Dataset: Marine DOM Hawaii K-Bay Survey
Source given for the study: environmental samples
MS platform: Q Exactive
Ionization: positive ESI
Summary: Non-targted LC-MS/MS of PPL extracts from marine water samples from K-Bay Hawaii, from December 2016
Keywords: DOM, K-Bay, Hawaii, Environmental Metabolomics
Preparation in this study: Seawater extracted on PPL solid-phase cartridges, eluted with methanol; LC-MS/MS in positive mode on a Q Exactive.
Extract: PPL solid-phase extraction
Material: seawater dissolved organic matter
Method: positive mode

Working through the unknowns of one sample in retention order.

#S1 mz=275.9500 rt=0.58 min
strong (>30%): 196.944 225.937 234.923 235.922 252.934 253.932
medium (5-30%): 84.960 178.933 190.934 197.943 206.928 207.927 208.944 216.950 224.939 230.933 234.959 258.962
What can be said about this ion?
Reads as inorganic or metal-containing ion. A better scan would help confirm this. Estimated probability 0.78.

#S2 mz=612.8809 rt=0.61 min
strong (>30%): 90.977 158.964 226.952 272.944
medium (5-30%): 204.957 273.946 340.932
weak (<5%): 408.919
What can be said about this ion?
Reads as inorganic or metal-containing ion. Estimated probability 0.80.

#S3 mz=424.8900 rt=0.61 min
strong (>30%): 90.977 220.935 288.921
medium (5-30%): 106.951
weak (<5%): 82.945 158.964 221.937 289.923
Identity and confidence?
Reads as inorganic or metal-containing ion. Estimated probability 0.80.

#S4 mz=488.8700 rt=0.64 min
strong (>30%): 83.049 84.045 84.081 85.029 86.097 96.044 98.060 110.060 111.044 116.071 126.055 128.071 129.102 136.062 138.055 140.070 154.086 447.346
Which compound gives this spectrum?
Low-mass fragments fit 116.071 C5H10NO2+, 86.097 C5H12N+, 85.029 C4H5O2+, 84.081 C5H10N+, 84.045 C4H6NO+. Commonly read as 86.097 (leucine or isoleucine immonium), 84.081 (lysine or pipecolate immonium), 84.045 (glutamate or glutamine fragment), though other structures fit.

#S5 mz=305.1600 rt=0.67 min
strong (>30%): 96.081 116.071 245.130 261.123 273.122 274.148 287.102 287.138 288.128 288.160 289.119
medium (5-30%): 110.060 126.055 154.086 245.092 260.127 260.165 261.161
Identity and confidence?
Low-mass fragments fit 116.071 C5H10NO2+, 96.081 C6H10N+.

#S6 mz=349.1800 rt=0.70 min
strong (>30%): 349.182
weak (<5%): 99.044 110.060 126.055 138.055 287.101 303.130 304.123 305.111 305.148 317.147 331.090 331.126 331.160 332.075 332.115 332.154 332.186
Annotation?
Losses from the precursor: NH3 to 332.154, C2H7N to 304.123.

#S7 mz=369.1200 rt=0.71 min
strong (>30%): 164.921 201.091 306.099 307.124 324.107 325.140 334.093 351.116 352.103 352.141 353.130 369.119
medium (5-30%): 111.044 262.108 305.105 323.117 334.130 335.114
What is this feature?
Reads as metal adduct ion. Estimated probability 0.52.

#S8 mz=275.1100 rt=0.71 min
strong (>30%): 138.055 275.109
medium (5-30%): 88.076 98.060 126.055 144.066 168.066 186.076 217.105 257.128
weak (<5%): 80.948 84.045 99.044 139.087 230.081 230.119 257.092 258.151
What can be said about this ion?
Low-mass fragments fit 144.066 C6H10NO3+, 88.076 C4H10NO+, 84.045 C4H6NO+.

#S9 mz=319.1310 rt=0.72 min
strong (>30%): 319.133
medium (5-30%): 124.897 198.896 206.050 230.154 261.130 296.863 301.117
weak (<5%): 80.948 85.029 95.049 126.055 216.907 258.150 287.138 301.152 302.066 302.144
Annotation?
Low-mass fragments fit 85.029 C4H5O2+.

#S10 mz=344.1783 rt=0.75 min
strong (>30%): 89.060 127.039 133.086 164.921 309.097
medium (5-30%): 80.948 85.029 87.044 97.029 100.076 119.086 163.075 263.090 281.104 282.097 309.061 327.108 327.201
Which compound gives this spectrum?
Low-mass fragments fit 119.086 C9H11+, 89.060 C4H9O2+, 87.044 C4H7O2+, 85.029 C4H5O2+. Commonly read as 89.060 (polyethylene glycol unit), though other structures fit.

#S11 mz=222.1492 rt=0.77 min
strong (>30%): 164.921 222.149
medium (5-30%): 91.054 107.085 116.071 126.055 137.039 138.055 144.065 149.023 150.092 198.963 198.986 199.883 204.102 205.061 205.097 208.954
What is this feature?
Ion formula probably C13H20NO2+.

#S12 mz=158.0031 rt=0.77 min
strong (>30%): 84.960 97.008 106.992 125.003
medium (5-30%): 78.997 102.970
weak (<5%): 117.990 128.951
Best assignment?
Probably not a sample metabolite as such: calcium adduct ion, CaC6H4N3+. Estimated probability 0.67.

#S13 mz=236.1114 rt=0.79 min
strong (>30%): 115.964 126.055 [C6H8NO2+ loss of C3H10O4] 138.055 [C7H8NO2+ loss of C2H10O4] 144.066 [C6H10NO3+ loss of C3H8O3] 172.943 190.953
medium (5-30%): 84.045 [C4H6NO+ loss of C5H12O5] 84.960 98.060 [C5H8NO+ loss of C4H10O5] 154.932 161.012 168.066 [C8H10NO3+ loss of CH8O3] 179.023 186.077 [C8H12NO4+ loss of CH6O2] 195.959 204.087 [C8H14NO5+ loss of CH4O] 212.943 213.969
What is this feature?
Ion C9H18NO6+, likely [M+H]+ of C9H17NO6; structure open. Class: Organooxygen compounds. Estimated probability 0.81.
Possible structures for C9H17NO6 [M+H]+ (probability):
  COC1C(O)C(CO)OC(O)C1NC(C)=O, p=0.35
  Methyl 2-acetamido-2-deoxy-glucopyranoside, COC1OC(CO)C(O)C(O)C1NC(C)=O, p=0.25
  COC1OC(CO)C(O)C(NC(C)=O)C1O, p=0.05
  none of these, p=0.35

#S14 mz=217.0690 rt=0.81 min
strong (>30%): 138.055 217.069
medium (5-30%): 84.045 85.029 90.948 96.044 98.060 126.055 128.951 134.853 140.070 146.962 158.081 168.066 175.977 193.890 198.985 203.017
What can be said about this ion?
Ion formula probably C7H14NaO6+. A better scan would help confirm this.

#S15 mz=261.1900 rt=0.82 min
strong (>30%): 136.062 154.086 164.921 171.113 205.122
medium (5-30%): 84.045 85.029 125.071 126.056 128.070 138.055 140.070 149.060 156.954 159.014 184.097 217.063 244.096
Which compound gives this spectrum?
No annotation.
